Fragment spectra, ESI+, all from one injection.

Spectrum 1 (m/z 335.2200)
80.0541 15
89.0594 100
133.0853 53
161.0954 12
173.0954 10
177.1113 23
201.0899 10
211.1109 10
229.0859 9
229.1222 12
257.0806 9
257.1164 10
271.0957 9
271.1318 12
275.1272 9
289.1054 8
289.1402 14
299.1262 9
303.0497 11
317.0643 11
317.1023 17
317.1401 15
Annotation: Ion C20H31O4+, likely [M+H]+ of C20H30O4; structure open. Confidence 0.72. RT 4.7 min.
Assigned peaks: m/z 161.0954 C11H13O+; m/z 173.0954 C12H13O+

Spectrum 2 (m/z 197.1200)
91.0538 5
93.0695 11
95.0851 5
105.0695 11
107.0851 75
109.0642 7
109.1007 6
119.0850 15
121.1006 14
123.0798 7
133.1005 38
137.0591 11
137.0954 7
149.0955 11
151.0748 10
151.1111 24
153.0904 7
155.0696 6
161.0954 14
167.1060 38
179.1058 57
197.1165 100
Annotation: Unassigned. RT 4.7 min.

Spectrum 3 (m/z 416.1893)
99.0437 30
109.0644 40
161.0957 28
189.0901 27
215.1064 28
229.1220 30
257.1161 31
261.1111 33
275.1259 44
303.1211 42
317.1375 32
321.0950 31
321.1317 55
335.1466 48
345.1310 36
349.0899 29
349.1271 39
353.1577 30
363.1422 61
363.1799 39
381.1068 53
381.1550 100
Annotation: Best ion formula, uncertain: C19H30NO9+. Confidence 0.54. RT 4.9 min.
Assigned peaks: m/z 99.0437 C5H7O2+; m/z 109.0644 C7H9O+; m/z 161.0957 C11H13O+; m/z 189.0901 C12H13O2+; m/z 215.1064 C14H15O2+; m/z 257.1161 C16H17O3+; m/z 275.1259 C16H19O4+; m/z 303.1211 C17H19O5+; m/z 317.1375 C18H21O5+ loss of CH9NO4; m/z 321.0950 C16H17O7+ loss of C3H13NO2; m/z 321.1317 C17H21O6+ loss of C2H9NO3; m/z 335.1466 C18H23O6+ loss of CH7NO3; m/z 345.1310 C19H21O6+ loss of H9NO3; m/z 349.1271 C18H21O7+ loss of CH9NO2; m/z 353.1577 C18H25O7+ loss of CH5NO2; m/z 363.1422 C19H23O7+ loss of 2 H2O + NH3

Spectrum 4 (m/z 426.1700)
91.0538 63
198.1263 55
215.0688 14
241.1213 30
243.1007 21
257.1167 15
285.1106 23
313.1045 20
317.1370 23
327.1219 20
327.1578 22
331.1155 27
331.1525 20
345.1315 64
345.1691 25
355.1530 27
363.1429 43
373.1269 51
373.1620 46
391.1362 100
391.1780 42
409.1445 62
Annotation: Losses from the precursor: NH3 to 409.1445. Small ions: 91.0538 C7H7+. Commonly read as 91.0538 (benzyl or tropylium), though other structures fit. RT 4.6 min.

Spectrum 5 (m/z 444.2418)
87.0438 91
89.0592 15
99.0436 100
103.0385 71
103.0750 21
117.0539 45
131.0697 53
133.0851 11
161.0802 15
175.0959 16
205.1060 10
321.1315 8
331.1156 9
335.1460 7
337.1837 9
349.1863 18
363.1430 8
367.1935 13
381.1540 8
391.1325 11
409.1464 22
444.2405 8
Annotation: Best ion formula, uncertain: C19H34N5O7+. This spectrum alone may not be enough to confirm it. Confidence 0.53. RT 4.8 min.
Assigned peaks: m/z 87.0438 C4H7O2+; m/z 89.0592 C4H9O2+; m/z 99.0436 C5H7O2+; m/z 103.0385 C4H7O3+; m/z 103.0750 C5H11O2+; m/z 117.0539 C5H9O3+; m/z 131.0697 C6H11O3+; m/z 133.0851 C6H13O3+; m/z 161.0802 C7H13O4+; m/z 175.0959 C8H15O4+; m/z 205.1060 C9H17O5+; m/z 349.1863 C17H25N4O4+ loss of C2H9NO3; m/z 444.2405 C19H34N5O7+ precursor

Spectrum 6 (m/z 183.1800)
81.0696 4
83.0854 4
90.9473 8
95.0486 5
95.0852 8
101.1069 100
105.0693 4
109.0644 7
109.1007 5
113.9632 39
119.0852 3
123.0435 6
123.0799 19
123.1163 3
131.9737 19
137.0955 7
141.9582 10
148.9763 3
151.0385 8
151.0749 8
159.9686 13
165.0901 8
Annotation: No confident match or formula. RT 5.0 min.

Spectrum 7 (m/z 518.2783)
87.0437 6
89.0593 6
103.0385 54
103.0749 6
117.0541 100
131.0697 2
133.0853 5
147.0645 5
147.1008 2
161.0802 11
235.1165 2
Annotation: Tentatively COC(=O)COCCOCCOCCOCCOCCOCCOCCOCCOCC(=O)O (C21H40O13, [M+NH4]+). Confidence 0.67. RT 4.8 min.
Assigned peaks: m/z 87.0437 C4H7O2+; m/z 89.0593 C4H9O2+; m/z 103.0385 C4H7O3+; m/z 103.0749 C5H11O2+; m/z 117.0541 C5H9O3+; m/z 133.0853 C6H13O3+; m/z 147.0645 C6H11O4+; m/z 161.0802 C7H13O4+
Chance of each structure for C21H40O13 [M+NH4]+: COC(=O)COCCOCCOCCOCCOCCOCCOCCOCCOCC(=O)O, p=0.67; not listed, p=0.33

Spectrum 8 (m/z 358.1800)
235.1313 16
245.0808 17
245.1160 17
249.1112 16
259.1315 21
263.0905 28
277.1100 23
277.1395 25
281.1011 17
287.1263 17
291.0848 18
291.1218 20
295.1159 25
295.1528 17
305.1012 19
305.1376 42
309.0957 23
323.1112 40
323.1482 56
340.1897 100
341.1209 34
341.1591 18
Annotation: No confident match or formula. RT 4.9 min.

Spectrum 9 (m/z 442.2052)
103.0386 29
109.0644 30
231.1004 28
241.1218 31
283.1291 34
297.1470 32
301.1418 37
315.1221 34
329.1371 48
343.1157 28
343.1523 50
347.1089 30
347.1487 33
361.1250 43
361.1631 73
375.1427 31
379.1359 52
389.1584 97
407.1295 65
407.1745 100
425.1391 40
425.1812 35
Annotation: Ion C21H32NO9+, likely [M+NH4]+ of C21H28O9; structure open. Confidence 0.94. RT 5.0 min.
Assigned peaks: m/z 103.0386 C4H7O3+; m/z 109.0644 C7H9O+; m/z 231.1004 C14H15O3+; m/z 241.1218 C16H17O2+; m/z 297.1470 C19H21O3+; m/z 301.1418 C18H21O4+; m/z 315.1221 C18H19O5+; m/z 329.1371 C19H21O5+; m/z 343.1157 C19H19O6+ loss of C2H13NO3; m/z 343.1523 C20H23O5+ loss of CH9NO4; m/z 347.1487 C19H23O6+ loss of C2H9NO3; m/z 361.1631 C20H25O6+ loss of CH7NO3; m/z 375.1427 C20H23O7+ loss of CH9NO2; m/z 379.1359 C19H23O8+ loss of C2H9NO; m/z 389.1584 C21H25O7+ loss of 2 H2O + NH3

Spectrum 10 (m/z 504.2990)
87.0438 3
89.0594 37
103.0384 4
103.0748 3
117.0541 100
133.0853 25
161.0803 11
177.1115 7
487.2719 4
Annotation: Likely COC(=O)COCCOCCOCCOCCOCCOCCOCCOCCOCCO (C21H42O12, [M+NH4]+). Confidence 0.78. RT 4.7 min.
Assigned peaks: m/z 89.0594 C4H9O2+ (*CCOCCO); m/z 117.0541 C5H9O3+; m/z 133.0853 C6H13O3+ (*CCOCCOCCO); m/z 161.0803 C7H13O4+; m/z 177.1115 C8H17O4+ (*CCOCCOCCOCCO); m/z 487.2719 C21H43O12+ loss of NH3
Chance of each structure for C21H42O12 [M+NH4]+: COC(=O)COCCOCCOCCOCCOCCOCCOCCOCCOCCO, p=0.78; not listed, p=0.22

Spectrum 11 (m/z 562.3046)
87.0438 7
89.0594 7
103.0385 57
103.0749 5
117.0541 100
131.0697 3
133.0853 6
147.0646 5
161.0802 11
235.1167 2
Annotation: Tentatively COC(=O)COCCOCCOCCOCCOCCOCCOCCOCCOCCOCC(=O)O (C23H44O14, [M+NH4]+). Confidence 0.63. RT 5.0 min.
Assigned peaks: m/z 87.0438 C4H7O2+; m/z 89.0594 C4H9O2+; m/z 103.0385 C4H7O3+; m/z 103.0749 C5H11O2+; m/z 117.0541 C5H9O3+; m/z 133.0853 C6H13O3+; m/z 147.0646 C6H11O4+; m/z 161.0802 C7H13O4+
Chance of each structure for C23H44O14 [M+NH4]+: COC(=O)COCCOCCOCCOCCOCCOCCOCCOCCOCCOCC(=O)O, p=0.63; not listed, p=0.37

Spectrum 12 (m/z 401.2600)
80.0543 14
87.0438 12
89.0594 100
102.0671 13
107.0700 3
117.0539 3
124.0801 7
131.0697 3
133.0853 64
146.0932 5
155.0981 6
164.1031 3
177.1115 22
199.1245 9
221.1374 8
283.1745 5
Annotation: Small ions: 133.0853 C6H13O3+, 89.0594 C4H9O2+, 87.0438 C4H7O2+. Commonly read as 133.0853 (polyethylene glycol unit), 89.0594 (polyethylene glycol unit), though other structures fit. RT 5.0 min.

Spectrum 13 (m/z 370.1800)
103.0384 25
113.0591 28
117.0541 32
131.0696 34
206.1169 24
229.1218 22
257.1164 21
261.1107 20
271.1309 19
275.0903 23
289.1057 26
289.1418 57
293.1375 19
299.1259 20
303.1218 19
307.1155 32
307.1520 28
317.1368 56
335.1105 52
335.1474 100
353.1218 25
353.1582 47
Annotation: Probably not a sample metabolite as such: calcium adduct ion, CaC13H34N2O5S+. Confidence 0.68. RT 5.0 min.

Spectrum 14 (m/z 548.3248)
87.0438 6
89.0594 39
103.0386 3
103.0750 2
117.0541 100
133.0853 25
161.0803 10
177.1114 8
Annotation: Likely COC(=O)COCCOCCOCCOCCOCCOCCOCCOCCOCCOCCO (C23H46O13, [M+NH4]+). Confidence 0.73. RT 4.9 min.
Assigned peaks: m/z 87.0438 C4H7O2+; m/z 89.0594 C4H9O2+ (*CCOCCO); m/z 117.0541 C5H9O3+; m/z 133.0853 C6H13O3+ (*CCOCCOCCO); m/z 161.0803 C7H13O4+; m/z 177.1114 C8H17O4+ (*CCOCCOCCOCCO)
Chance of each structure for C23H46O13 [M+NH4]+: COC(=O)COCCOCCOCCOCCOCCOCCOCCOCCOCCOCCO, p=0.73; O=C(O)CCOCCOCCOCCOCCOCCOCCOCCOCCOCCOCCO, p=0.04; not listed, p=0.23

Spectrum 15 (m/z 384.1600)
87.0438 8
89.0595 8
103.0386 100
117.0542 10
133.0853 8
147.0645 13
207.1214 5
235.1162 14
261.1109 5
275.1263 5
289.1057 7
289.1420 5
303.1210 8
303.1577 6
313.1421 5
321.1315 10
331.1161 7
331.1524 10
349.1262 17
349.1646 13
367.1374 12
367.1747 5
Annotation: Small ions: 147.0645 C6H11O4+, 133.0853 C6H13O3+, 117.0542 C5H9O3+, 103.0386 C4H7O3+, 89.0595 C4H9O2+, 87.0438 C4H7O2+. RT 4.9 min.

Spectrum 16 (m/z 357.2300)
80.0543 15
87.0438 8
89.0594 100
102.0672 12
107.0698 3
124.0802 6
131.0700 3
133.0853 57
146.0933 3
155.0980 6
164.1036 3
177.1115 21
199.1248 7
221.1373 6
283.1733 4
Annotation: Small ions: 133.0853 C6H13O3+, 89.0594 C4H9O2+, 87.0438 C4H7O2+. Commonly read as 133.0853 (polyethylene glycol unit), 89.0594 (polyethylene glycol unit), though other structures fit. RT 4.8 min.

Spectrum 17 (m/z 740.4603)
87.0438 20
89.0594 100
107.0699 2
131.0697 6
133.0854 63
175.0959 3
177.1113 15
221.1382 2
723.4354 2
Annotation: Likely HO-PEG16-OH, OCCOCCOCCOCCOCCOCCOCCOCCOCCOCCOCCOCCOCCOCCOCCOCCO (C32H66O17, [M+NH4]+). Confidence 0.84. RT 4.9 min.
Assigned peaks: m/z 87.0438 C4H7O2+; m/z 89.0594 C4H9O2+ (*CCOCCO); m/z 131.0697 C6H11O3+; m/z 133.0854 C6H13O3+ (*CCOCCOCCO); m/z 177.1113 C8H17O4+ (*CCOCCOCCOCCO)
Chance of each structure for C32H66O17 [M+NH4]+: HO-PEG16-OH, OCCOCCOCCOCCOCCOCCOCCOCCOCCOCCOCCOCCOCCOCCOCCOCCO, p=0.84; not listed, p=0.16

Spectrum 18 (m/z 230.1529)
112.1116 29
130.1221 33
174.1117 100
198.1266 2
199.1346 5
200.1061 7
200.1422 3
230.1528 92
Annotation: Best ion formula, uncertain: C15H20NO+. RT 4.7 min.

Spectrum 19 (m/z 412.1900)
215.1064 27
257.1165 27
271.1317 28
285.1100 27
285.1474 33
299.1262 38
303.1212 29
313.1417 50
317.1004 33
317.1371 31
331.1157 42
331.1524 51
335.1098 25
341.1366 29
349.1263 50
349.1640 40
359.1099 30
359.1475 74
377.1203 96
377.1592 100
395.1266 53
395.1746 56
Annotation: No confident match or formula. RT 4.7 min.

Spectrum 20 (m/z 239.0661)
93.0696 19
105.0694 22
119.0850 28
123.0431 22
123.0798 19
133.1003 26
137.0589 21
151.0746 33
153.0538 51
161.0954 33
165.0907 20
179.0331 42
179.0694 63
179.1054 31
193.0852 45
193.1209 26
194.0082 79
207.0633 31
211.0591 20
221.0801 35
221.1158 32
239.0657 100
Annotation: Best ion formula, uncertain: C11H15N2S2+. This scan alone may not settle the call. Some main peaks are unassigned, so the spectrum may be mixed. RT 5.0 min.

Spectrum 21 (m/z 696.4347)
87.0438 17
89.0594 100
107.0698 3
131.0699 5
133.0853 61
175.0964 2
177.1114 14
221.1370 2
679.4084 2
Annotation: Likely HO-PEG15-OH, OCCOCCOCCOCCOCCOCCOCCOCCOCCOCCOCCOCCOCCOCCOCCO (C30H62O16, [M+NH4]+). Confidence 0.89. RT 4.8 min.
Assigned peaks: m/z 87.0438 C4H7O2+; m/z 89.0594 C4H9O2+ (*CCOCCO); m/z 131.0699 C6H11O3+; m/z 133.0853 C6H13O3+ (*CCOCCOCCO); m/z 177.1114 C8H17O4+ (*CCOCCOCCOCCO)
Chance of each structure for C30H62O16 [M+NH4]+: HO-PEG15-OH, OCCOCCOCCOCCOCCOCCOCCOCCOCCOCCOCCOCCOCCOCCOCCO, p=0.89; not listed, p=0.11

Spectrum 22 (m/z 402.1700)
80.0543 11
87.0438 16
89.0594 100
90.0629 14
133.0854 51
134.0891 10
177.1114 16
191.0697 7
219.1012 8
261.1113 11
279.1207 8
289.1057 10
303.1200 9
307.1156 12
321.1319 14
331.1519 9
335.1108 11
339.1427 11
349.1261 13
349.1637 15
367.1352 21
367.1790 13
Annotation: Probably not a sample metabolite as such: calcium adduct ion, CaC13H34N2O7S+. This scan alone may not settle the call. Confidence 0.68. RT 5.0 min.

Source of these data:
Source given for the study: environmental samples
Mass spectrometer: Q Exactive
Extract: solid phase extraction (PPL), methanol
Material: soil dissolved organic matter
Method: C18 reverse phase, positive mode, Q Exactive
Project: Soil DOM
Tags: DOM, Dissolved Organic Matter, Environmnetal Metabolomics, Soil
